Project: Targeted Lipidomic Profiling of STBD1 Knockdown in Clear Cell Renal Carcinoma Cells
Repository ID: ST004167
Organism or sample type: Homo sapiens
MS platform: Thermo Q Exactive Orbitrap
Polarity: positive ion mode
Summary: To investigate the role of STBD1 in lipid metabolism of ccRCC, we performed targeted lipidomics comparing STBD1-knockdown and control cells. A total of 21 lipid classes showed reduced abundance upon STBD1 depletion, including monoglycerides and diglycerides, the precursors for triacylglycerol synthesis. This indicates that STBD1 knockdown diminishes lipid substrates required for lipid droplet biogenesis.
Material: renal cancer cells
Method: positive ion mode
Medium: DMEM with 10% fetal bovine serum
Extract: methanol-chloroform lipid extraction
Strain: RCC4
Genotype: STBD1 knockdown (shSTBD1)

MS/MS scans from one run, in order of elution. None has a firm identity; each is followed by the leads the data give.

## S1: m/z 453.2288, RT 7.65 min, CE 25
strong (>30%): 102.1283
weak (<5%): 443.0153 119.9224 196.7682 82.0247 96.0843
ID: Small ions: 102.1283 C6H16N+. Formula candidates: C28H29N4O2+ 0.18.

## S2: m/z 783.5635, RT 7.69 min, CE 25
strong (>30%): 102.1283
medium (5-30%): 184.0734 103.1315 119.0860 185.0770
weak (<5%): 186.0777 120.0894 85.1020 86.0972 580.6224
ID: Small ions: 119.0860 C9H11+, 102.1283 C6H16N+. The spectrum may be mixed.

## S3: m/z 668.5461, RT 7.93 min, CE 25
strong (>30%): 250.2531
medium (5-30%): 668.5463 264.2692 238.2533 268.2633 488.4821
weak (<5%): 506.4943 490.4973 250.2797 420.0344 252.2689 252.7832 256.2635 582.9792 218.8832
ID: Ion formula C39H74NO7+; adduct and structure open.
